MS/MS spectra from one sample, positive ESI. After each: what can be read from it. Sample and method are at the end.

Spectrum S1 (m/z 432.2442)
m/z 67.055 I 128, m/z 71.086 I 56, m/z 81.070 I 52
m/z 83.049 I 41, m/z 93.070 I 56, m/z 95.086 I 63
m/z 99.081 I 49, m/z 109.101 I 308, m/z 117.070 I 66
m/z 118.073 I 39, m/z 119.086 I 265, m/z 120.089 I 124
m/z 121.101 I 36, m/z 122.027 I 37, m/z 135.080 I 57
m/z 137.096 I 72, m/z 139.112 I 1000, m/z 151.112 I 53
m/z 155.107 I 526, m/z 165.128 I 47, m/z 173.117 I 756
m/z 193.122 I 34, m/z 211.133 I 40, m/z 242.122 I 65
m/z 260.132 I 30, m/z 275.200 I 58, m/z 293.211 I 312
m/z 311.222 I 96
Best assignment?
Fragments with one fitting formula: 173.117 C9H17O3+, 155.107 C9H15O2+, 151.112 C10H15O+, 139.112 C9H15O+, 137.096 C9H13O+, 135.080 C9H11O+, 119.086 C9H11+, 117.070 C9H9+, 109.101 C8H13+, 95.086 C7H11+, 93.070 C7H9+, 81.070 C6H9+, 71.086 C5H11+, 67.055 C5H7+. Eluted at 567 s.

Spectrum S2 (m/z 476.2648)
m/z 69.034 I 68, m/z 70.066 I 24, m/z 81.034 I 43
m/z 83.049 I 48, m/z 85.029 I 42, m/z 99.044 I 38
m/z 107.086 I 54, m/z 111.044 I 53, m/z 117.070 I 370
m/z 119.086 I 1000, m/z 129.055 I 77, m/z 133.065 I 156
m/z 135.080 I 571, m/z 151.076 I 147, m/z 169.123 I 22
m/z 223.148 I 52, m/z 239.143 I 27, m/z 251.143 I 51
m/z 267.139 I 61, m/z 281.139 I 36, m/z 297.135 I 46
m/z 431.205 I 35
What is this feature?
Ion formula probably C26H38NO7+. Eluted at 575 s.
Fragment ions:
  m/z 69.034 C4H5O+
  m/z 81.034 C5H5O+
  m/z 83.049 C5H7O+
  m/z 85.029 C4H5O2+
  m/z 107.086 C8H11+
  m/z 111.044 C6H7O2+
  m/z 117.070 C9H9+
  m/z 119.086 C9H11+
  m/z 129.055 C6H9O3+
  m/z 133.065 C9H9O+
  m/z 135.080 C9H11O+
  m/z 151.076 C9H11O2+
  m/z 223.148 C17H19+
  m/z 251.143 C18H19O+
  m/z 267.139 C18H19O2+

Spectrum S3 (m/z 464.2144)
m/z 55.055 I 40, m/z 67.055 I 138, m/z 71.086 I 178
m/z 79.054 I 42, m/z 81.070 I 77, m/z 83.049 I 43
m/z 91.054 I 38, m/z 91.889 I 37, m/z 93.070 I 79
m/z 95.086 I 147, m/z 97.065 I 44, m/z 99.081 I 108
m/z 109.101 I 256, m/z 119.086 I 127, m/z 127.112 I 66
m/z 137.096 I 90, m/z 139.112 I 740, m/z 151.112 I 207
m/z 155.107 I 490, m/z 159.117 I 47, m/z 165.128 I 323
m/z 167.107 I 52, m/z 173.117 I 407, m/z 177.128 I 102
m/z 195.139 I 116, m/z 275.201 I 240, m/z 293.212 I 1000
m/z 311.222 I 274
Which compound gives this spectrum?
Fragments with one fitting formula: 173.117 C9H17O3+, 167.107 C10H15O2+, 165.128 C11H17O+, 155.107 C9H15O2+, 151.112 C10H15O+, 139.112 C9H15O+, 137.096 C9H13O+, 127.112 C8H15O+, 119.086 C9H11+, 109.101 C8H13+, 99.081 C6H11O+, 95.086 C7H11+, 93.070 C7H9+, 81.070 C6H9+, 71.086 C5H11+, 67.055 C5H7+. Tentative formulas, best first: C20H34NO11+ 0.40. Eluted at 585 s.

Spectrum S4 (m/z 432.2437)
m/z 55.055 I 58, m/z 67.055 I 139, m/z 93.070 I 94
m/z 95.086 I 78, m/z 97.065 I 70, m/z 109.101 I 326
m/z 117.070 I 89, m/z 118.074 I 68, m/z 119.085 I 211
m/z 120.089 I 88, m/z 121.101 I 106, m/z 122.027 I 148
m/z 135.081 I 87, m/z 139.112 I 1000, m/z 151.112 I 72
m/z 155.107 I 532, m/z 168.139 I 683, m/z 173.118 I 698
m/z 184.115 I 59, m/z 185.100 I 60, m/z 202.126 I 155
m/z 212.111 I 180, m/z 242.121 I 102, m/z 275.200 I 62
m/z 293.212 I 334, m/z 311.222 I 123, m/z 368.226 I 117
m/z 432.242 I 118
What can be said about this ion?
Fragments with one fitting formula: 173.118 C9H17O3+, 168.139 C10H18NO+, 155.107 C9H15O2+, 151.112 C10H15O+, 139.112 C9H15O+, 135.081 C9H11O+, 121.101 C9H13+, 119.085 C9H11+, 117.070 C9H9+, 109.101 C8H13+, 97.065 C6H9O+, 95.086 C7H11+, 93.070 C7H9+, 67.055 C5H7+, 55.055 C4H7+. Eluted at 572 s.

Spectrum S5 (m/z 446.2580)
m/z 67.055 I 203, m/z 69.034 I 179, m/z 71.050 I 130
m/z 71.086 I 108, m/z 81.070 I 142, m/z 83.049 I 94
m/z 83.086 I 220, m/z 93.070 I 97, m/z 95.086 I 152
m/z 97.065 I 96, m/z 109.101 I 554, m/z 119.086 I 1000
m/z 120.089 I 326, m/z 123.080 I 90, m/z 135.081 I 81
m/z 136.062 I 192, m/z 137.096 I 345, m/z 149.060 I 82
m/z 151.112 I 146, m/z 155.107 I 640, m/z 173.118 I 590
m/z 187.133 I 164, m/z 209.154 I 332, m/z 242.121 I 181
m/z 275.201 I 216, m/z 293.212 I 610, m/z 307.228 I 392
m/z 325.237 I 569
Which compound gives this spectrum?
Tentative formulas, best first: C22H40NO6S+ 0.62. Under C22H40NO6S+: peaks explained: 325.237 C19H33O4+, 307.228 C19H31O3+, 293.212 C18H29O3+, 275.201 C18H27O2+, 242.121 C12H20NO2S+, 209.154 C13H21O2+, 187.133 C10H19O3+, 173.118 C9H17O3+, 155.107 C9H15O2+, 151.112 C10H15O+, 149.060 C9H9O2+, 137.096 C9H13O+, 135.081 C9H11O+, 123.080 C8H11O+, 119.086 C9H11+, 109.101 C8H13+, 97.065 C6H9O+, 95.086 C7H11+, 93.070 C7H9+, 83.086 C6H11+, 83.049 C5H7O+, 81.070 C6H9+, 71.086 C5H11+, 71.050 C4H7O+, 69.034 C4H5O+, 67.055 C5H7+. Eluted at 579 s.

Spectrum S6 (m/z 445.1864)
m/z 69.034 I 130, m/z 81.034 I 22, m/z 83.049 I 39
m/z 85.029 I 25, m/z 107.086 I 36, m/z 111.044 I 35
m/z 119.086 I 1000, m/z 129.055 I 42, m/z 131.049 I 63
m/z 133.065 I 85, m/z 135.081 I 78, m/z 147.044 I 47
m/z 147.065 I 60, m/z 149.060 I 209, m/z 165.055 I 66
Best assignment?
C24H29O8+; most likely C24H28O8 as [M+H]+. No structure assigned. Eluted at 590 s.
Fragment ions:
  m/z 69.034 C4H5O+
  m/z 119.086 C9H11+
  m/z 129.055 C6H9O3+
  m/z 131.049 C9H7O+
  m/z 133.065 C9H9O+
  m/z 135.081 C9H11O+
  m/z 147.044 C9H7O2+
  m/z 147.065 C6H11O4+
  m/z 149.060 C9H9O2+
  m/z 165.055 C9H9O3+

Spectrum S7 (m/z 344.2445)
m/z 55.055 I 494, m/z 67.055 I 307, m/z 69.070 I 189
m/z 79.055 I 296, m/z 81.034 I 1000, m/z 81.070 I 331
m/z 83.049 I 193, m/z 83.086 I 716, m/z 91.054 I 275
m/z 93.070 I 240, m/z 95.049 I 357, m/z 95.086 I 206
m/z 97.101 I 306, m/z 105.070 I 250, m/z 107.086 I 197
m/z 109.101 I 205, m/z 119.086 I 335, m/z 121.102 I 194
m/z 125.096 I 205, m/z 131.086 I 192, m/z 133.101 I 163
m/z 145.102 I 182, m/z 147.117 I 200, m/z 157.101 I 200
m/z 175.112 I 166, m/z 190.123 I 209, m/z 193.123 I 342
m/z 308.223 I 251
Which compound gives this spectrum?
Losses from the precursor: 2 H2O to 308.223. Tentative formulas, best first: C18H34NO5+ 0.84. If right, neutral C18H33NO5, [M+H]+. Under C18H34NO5+: fragments: 308.223 C18H30NO3+, 175.112 C12H15O+, 157.101 C12H13+, 147.117 C11H15+, 145.102 C11H13+, 133.101 C10H13+, 131.086 C10H11+, 125.096 C8H13O+, 121.102 C9H13+, 119.086 C9H11+, 109.101 C8H13+, 107.086 C8H11+, 105.070 C8H9+, 97.101 C7H13+, 95.086 C7H11+, 95.049 C6H7O+, 93.070 C7H9+, 91.054 C7H7+, 83.086 C6H11+, 83.049 C5H7O+, 81.070 C6H9+, 81.034 C5H5O+, 79.055 C6H7+, 69.070 C5H9+, 67.055 C5H7+, 55.055 C4H7+. Eluted at 571 s.

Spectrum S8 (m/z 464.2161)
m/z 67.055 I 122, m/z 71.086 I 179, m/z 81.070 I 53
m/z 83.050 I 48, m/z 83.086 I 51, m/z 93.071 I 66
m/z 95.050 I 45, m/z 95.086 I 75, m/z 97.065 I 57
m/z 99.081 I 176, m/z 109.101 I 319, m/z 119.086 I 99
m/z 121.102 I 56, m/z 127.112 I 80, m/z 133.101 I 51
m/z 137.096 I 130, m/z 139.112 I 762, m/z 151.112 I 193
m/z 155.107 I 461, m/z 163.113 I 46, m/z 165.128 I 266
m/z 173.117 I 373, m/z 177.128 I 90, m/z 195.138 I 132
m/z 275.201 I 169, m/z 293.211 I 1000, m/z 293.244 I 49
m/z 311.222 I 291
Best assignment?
Fragments with one fitting formula: 173.117 C9H17O3+, 165.128 C11H17O+, 155.107 C9H15O2+, 151.112 C10H15O+, 139.112 C9H15O+, 133.101 C10H13+, 127.112 C8H15O+, 121.102 C9H13+, 119.086 C9H11+, 109.101 C8H13+, 99.081 C6H11O+, 97.065 C6H9O+, 95.086 C7H11+, 93.071 C7H9+, 83.086 C6H11+, 81.070 C6H9+, 71.086 C5H11+, 67.055 C5H7+. Eluted at 579 s.

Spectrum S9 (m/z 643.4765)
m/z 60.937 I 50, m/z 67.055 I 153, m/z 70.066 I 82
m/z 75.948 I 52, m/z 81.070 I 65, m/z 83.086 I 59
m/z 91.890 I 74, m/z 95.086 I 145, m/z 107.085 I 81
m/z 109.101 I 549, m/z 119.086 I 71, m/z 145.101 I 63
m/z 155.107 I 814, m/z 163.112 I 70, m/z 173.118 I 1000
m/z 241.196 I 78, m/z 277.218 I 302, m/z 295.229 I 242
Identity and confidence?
Ion formula probably C36H67O9+. Another ion of the same compound would help confirm this. Eluted at 590 s.
Fragment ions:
  m/z 67.055 C5H7+
  m/z 81.070 C6H9+
  m/z 83.086 C6H11+
  m/z 95.086 C7H11+
  m/z 107.085 C8H11+
  m/z 109.101 C8H13+
  m/z 119.086 C9H11+
  m/z 145.101 C11H13+
  m/z 155.107 C9H15O2+
  m/z 163.112 C11H15O+
  m/z 173.118 C9H17O3+
  m/z 241.196 C18H25+

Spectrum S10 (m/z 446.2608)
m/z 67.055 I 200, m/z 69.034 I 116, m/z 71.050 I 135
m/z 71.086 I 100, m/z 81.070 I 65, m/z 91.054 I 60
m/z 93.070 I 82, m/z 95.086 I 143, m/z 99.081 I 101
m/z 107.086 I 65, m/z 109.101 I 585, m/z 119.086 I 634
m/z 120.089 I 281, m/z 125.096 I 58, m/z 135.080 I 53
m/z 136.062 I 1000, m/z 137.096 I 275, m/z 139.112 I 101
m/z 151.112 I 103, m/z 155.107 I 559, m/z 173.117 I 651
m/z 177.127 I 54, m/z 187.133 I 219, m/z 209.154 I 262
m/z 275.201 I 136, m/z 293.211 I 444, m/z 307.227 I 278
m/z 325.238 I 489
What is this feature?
Fragments with one fitting formula: 173.117 C9H17O3+, 155.107 C9H15O2+, 151.112 C10H15O+, 139.112 C9H15O+, 137.096 C9H13O+, 136.062 C5H6N5+, 135.080 C9H11O+, 125.096 C8H13O+, 119.086 C9H11+, 109.101 C8H13+, 107.086 C8H11+, 99.081 C6H11O+, 95.086 C7H11+, 93.070 C7H9+, 91.054 C7H7+, 81.070 C6H9+, 71.086 C5H11+, 71.050 C4H7O+, 69.034 C4H5O+, 67.055 C5H7+. Possible markers: 136.062 (protonated adenine). Tentative formulas, best first: C19H36N5O7+ 0.16. Eluted at 570 s.

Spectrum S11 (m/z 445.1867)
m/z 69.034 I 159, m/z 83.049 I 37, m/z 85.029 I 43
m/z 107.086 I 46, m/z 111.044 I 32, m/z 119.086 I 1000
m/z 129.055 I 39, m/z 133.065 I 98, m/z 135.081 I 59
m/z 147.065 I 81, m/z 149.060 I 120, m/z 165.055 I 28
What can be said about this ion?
C24H29O8+; most likely C24H28O8 as [M+H]+. No structure assigned. Eluted at 572 s.
Fragment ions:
  m/z 69.034 C4H5O+
  m/z 85.029 C4H5O2+
  m/z 107.086 C8H11+
  m/z 119.086 C9H11+
  m/z 133.065 C9H9O+
  m/z 135.081 C9H11O+
  m/z 147.065 C6H11O4+
  m/z 149.060 C9H9O2+

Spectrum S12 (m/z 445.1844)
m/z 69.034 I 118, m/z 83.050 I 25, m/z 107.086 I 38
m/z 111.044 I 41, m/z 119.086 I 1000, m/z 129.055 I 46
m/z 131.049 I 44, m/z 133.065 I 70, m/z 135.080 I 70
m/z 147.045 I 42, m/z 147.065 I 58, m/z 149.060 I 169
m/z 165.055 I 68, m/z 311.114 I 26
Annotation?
C24H29O8+; most likely C24H28O8 as [M+H]+. No structure assigned. Eluted at 589 s.
Fragment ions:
  m/z 69.034 C4H5O+
  m/z 111.044 C6H7O2+
  m/z 119.086 C9H11+
  m/z 129.055 C6H9O3+
  m/z 131.049 C9H7O+
  m/z 133.065 C9H9O+
  m/z 135.080 C9H11O+
  m/z 147.045 C9H7O2+
  m/z 147.065 C6H11O4+
  m/z 149.060 C9H9O2+
  m/z 165.055 C9H9O3+

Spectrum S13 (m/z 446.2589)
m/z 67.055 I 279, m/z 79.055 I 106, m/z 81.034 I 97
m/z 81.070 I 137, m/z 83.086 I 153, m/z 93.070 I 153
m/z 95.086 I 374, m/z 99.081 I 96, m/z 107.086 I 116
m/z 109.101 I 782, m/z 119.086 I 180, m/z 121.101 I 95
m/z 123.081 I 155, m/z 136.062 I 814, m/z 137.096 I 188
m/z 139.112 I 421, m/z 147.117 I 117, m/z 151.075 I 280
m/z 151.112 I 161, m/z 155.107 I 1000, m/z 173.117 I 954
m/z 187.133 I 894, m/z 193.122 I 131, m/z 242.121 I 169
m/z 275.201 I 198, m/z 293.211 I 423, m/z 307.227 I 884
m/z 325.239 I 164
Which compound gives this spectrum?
Ion formula probably C22H40NO6S+. Eluted at 564 s.
Fragment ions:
  m/z 67.055 C5H7+
  m/z 79.055 C6H7+
  m/z 81.034 C5H5O+
  m/z 81.070 C6H9+
  m/z 83.086 C6H11+
  m/z 93.070 C7H9+
  m/z 95.086 C7H11+
  m/z 99.081 C6H11O+
  m/z 107.086 C8H11+
  m/z 109.101 C8H13+
  m/z 119.086 C9H11+
  m/z 121.101 C9H13+
  m/z 123.081 C8H11O+
  m/z 137.096 C9H13O+
  m/z 139.112 C9H15O+
  m/z 147.117 C11H15+
  m/z 151.075 C9H11O2+
  m/z 151.112 C10H15O+
  m/z 155.107 C9H15O2+
  m/z 173.117 C9H17O3+
  m/z 187.133 C10H19O3+
  m/z 193.122 C12H17O2+
  m/z 242.121 C12H20NO2S+
  m/z 275.201 C18H27O2+ loss of C4H13NO4S
  m/z 293.211 C18H29O3+ loss of C4H11NO3S
  m/z 307.227 C19H31O3+ loss of C3H9NO3S
  m/z 325.239 C19H33O4+ loss of C3H7NO2S

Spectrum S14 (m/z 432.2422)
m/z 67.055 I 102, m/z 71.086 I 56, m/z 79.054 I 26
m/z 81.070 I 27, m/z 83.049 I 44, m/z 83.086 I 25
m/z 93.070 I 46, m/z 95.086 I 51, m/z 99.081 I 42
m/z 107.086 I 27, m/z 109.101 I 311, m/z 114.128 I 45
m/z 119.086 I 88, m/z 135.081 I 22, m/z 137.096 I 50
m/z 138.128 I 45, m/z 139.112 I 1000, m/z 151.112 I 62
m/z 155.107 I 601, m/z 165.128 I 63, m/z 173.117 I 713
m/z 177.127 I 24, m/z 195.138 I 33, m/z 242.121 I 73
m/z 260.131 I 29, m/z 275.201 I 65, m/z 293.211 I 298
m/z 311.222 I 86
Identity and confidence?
Ion formula probably C21H38NO6S+. Another ion of the same compound would help confirm this. Eluted at 562 s.
Fragment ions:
  m/z 67.055 C5H7+
  m/z 71.086 C5H11+
  m/z 83.049 C5H7O+
  m/z 93.070 C7H9+
  m/z 95.086 C7H11+
  m/z 99.081 C6H11O+
  m/z 109.101 C8H13+
  m/z 114.128 C7H16N+
  m/z 119.086 C9H11+
  m/z 137.096 C9H13O+
  m/z 138.128 C9H16N+
  m/z 139.112 C9H15O+
  m/z 151.112 C10H15O+
  m/z 155.107 C9H15O2+
  m/z 165.128 C11H17O+
  m/z 173.117 C9H17O3+
  m/z 242.121 C12H20NO2S+ loss of C9H18O4
  m/z 275.201 C18H27O2+ loss of C3H11NO4S
  m/z 293.211 C18H29O3+ loss of C3H9NO3S
  m/z 311.222 C18H31O4+ loss of C3H7NO2S

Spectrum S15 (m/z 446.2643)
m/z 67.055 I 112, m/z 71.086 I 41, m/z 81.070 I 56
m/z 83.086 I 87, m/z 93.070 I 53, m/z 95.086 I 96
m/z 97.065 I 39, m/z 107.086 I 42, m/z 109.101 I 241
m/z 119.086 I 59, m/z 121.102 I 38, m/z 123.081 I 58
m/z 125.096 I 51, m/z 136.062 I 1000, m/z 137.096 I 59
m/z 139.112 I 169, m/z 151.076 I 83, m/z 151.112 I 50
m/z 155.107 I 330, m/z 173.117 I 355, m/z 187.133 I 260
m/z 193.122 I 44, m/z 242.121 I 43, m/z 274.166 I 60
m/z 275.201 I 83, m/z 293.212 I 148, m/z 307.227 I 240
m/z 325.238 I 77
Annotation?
Fragments with one fitting formula: 173.117 C9H17O3+, 155.107 C9H15O2+, 151.076 C9H11O2+, 139.112 C9H15O+, 137.096 C9H13O+, 136.062 C5H6N5+, 125.096 C8H13O+, 123.081 C8H11O+, 119.086 C9H11+, 109.101 C8H13+, 95.086 C7H11+, 93.070 C7H9+, 83.086 C6H11+, 81.070 C6H9+, 67.055 C5H7+. Possible markers: 136.062 (protonated adenine). Eluted at 562 s.

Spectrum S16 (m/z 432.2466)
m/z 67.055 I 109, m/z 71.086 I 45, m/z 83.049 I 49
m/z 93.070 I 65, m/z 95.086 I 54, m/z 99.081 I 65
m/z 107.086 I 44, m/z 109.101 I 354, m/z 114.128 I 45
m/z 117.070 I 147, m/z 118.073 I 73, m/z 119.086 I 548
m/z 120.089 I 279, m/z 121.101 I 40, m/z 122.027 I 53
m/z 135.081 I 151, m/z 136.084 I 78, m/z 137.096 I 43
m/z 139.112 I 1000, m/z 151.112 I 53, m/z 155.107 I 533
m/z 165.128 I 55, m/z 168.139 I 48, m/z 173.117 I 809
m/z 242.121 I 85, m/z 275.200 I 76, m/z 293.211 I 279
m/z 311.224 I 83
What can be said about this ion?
Fragments with one fitting formula: 173.117 C9H17O3+, 165.128 C11H17O+, 155.107 C9H15O2+, 151.112 C10H15O+, 139.112 C9H15O+, 135.081 C9H11O+, 119.086 C9H11+, 117.070 C9H9+, 109.101 C8H13+, 99.081 C6H11O+, 95.086 C7H11+, 93.070 C7H9+, 67.055 C5H7+. Eluted at 568 s.

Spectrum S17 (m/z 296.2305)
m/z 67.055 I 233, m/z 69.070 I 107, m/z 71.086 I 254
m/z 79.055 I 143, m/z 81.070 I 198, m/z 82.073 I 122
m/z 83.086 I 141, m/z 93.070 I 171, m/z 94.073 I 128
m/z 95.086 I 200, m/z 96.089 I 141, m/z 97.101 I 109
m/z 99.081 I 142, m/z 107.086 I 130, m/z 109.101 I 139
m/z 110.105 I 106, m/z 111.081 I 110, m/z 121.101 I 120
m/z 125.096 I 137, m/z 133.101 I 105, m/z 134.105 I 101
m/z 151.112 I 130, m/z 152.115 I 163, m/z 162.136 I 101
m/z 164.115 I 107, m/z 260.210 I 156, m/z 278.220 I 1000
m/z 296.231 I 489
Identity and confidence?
Ion formula C18H31O3+; adduct and structure open. Likely class: Fatty Acyls. The selected precursor is its M+1 isotope peak. Eluted at 565 s.

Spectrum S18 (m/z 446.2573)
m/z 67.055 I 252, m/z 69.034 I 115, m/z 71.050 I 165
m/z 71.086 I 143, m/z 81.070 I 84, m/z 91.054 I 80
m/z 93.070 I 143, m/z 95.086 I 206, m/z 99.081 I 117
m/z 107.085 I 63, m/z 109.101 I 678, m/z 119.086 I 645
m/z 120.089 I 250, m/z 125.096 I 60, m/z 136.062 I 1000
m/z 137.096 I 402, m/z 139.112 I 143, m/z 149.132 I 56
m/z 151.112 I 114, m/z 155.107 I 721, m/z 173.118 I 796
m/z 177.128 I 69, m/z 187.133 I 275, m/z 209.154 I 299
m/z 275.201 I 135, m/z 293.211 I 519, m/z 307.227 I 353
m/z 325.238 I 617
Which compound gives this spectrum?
Ion formula probably C22H40NO6S+. A better scan would help confirm this. Eluted at 569 s.
Fragment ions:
  m/z 67.055 C5H7+
  m/z 69.034 C4H5O+
  m/z 71.050 C4H7O+
  m/z 71.086 C5H11+
  m/z 81.070 C6H9+
  m/z 91.054 C7H7+
  m/z 93.070 C7H9+
  m/z 95.086 C7H11+
  m/z 99.081 C6H11O+
  m/z 107.085 C8H11+
  m/z 109.101 C8H13+
  m/z 119.086 C9H11+
  m/z 125.096 C8H13O+
  m/z 137.096 C9H13O+
  m/z 139.112 C9H15O+
  m/z 149.132 C11H17+
  m/z 151.112 C10H15O+
  m/z 155.107 C9H15O2+
  m/z 173.118 C9H17O3+
  m/z 177.128 C12H17O+
  m/z 187.133 C10H19O3+
  m/z 209.154 C13H21O2+
  m/z 275.201 C18H27O2+ loss of C4H13NO4S
  m/z 293.211 C18H29O3+ loss of C4H11NO3S
  m/z 307.227 C19H31O3+ loss of C3H9NO3S
  m/z 325.238 C19H33O4+ loss of C3H7NO2S

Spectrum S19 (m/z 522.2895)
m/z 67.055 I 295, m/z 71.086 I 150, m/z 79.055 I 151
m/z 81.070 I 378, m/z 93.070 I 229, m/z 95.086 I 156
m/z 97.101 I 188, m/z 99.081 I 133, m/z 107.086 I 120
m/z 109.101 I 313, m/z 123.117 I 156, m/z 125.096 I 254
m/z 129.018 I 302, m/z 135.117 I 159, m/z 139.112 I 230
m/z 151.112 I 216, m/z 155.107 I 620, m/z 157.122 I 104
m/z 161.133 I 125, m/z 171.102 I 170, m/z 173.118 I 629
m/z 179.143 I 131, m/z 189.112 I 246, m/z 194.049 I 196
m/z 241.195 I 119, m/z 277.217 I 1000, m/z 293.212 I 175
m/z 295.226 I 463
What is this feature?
Tentative formulas, best first: C28H44NO6S+ 0.79; C24H44NO11+ 0.14. Under C28H44NO6S+: fragments: 295.226 C18H31O3+, 293.212 C18H29O3+, 277.217 C18H29O2+, 241.195 C18H25+, 194.049 C6H12NO4S+, 189.112 C9H17O4+, 179.143 C12H19O+, 173.118 C9H17O3+, 171.102 C9H15O3+, 161.133 C12H17+, 157.122 C9H17O2+, 155.107 C9H15O2+, 151.112 C10H15O+, 139.112 C9H15O+, 135.117 C10H15+, 129.018 C5H5O4+, 125.096 C8H13O+, 123.117 C9H15+, 109.101 C8H13+, 107.086 C8H11+, 99.081 C6H11O+, 97.101 C7H13+, 95.086 C7H11+, 93.070 C7H9+, 81.070 C6H9+, 79.055 C6H7+, 71.086 C5H11+, 67.055 C5H7+. Eluted at 575 s.

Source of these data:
Organism or sample type: Bacteroides thetaiotaomicron
Acquired on: Q Exactive
This injection: time: 72 h; medium: PSB; strain: VPI-5482; method: C18 reverse phase, positive mode, Q Exactive; extract: C18 SPE, methanol-water (1:1); treatment: Tomato extract
Project: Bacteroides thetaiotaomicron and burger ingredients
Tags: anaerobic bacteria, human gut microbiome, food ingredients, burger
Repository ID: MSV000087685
